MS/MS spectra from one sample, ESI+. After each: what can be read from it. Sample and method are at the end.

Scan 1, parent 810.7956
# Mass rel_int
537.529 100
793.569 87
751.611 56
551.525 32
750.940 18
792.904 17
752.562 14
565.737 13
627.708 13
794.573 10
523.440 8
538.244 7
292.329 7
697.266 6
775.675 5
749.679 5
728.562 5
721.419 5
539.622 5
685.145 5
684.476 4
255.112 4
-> Best ion formula, uncertain: C51H104NO5+. Eluted at 29.0 min.

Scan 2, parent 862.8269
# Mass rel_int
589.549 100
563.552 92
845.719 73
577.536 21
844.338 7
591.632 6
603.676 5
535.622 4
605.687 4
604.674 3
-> Composition C55H108NO5+; not identified further. This scan alone may not settle the call. Eluted at 28.9 min.

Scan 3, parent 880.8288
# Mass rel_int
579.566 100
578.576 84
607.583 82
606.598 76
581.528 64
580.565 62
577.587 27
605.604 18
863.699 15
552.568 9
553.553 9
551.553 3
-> Best ion formula, uncertain: C55H108NO6+. What was isolated is the M+2 isotope of that ion. Eluted at 28.7 min.

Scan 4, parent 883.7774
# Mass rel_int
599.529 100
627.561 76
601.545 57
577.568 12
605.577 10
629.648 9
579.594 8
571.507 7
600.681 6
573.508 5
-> C55H104NaO6+; most likely C55H104O6 as [M+Na]+. No structure assigned. This scan alone may not settle the call. Eluted at 28.9 min.
Fragment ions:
  599.529: C36H71O6+
  601.545: C36H73O6+
  627.561: C38H75O6+

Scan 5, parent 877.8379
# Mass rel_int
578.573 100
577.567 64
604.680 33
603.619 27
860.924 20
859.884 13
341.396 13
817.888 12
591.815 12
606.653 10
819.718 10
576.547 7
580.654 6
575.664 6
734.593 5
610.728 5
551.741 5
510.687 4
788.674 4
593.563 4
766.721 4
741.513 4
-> Best ion formula, uncertain: C55H109N2O5+. This scan alone may not settle the call. Eluted at 29.0 min.

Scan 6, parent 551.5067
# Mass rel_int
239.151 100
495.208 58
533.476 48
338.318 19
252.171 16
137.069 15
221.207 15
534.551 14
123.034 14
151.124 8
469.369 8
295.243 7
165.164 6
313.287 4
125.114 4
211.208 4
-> Composition C35H67O4+; not identified further. This scan alone may not settle the call. Eluted at 28.9 min.

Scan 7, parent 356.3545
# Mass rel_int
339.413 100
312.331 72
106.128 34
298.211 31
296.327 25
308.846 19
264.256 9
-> Composition C22H46NO2+; not identified further. Eluted at 28.8 min.

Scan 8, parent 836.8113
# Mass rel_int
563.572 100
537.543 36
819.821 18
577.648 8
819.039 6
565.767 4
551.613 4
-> Composition C53H106NO5+; not identified further. This scan alone may not settle the call. Eluted at 29.0 min.

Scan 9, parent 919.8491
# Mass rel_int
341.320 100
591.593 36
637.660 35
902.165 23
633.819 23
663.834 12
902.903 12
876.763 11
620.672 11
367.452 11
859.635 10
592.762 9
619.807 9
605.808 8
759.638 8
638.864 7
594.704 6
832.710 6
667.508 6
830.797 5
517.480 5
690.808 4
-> Best ion formula, uncertain: C57H111N2O6+. This ion alone may not settle the call. Eluted at 28.7 min.

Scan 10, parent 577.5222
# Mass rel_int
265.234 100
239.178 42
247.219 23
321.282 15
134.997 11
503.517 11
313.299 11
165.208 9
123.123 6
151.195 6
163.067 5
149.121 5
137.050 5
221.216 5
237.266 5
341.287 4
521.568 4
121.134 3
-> Best ion formula, uncertain: C37H69O4+. This scan alone may not settle the call. Much of the strong signal is not assigned to this ion. Eluted at 28.9 min.

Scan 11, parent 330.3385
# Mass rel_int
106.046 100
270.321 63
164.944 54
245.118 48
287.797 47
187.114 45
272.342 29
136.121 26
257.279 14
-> Best ion formula, uncertain: C20H44NO2+. Much of the strong signal is not assigned to this ion. Eluted at 28.9 min.

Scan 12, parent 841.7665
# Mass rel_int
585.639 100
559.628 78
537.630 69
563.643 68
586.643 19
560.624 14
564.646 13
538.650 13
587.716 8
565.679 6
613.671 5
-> Best ion formula, uncertain: C53H102NaO5+. This ion alone may not settle the call. Eluted at 29.0 min.

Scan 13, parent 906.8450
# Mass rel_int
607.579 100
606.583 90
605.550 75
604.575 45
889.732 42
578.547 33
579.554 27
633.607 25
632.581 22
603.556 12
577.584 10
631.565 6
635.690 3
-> Best ion formula, uncertain: C57H110NO6+. What was isolated is the M+2 isotope of that ion. Eluted at 28.7 min.

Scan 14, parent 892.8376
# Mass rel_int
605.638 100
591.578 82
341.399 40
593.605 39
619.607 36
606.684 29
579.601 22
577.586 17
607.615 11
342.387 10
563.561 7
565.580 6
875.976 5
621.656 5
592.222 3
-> Best ion formula, uncertain: C56H110NO6+. Eluted at 29.0 min.

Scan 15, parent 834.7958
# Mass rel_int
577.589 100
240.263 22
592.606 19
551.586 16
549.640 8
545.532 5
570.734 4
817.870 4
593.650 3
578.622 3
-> C53H104NO5+; most likely C53H103NO5 as [M+H]+. No structure assigned. Eluted at 28.9 min.

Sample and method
Source: Homo sapiens
Acquired on: LTQ Orbitrap Velos
Time: 48 h
Material: cells
Treatment: viral protein NSP12 plasmid
Strain: HEK293T
Data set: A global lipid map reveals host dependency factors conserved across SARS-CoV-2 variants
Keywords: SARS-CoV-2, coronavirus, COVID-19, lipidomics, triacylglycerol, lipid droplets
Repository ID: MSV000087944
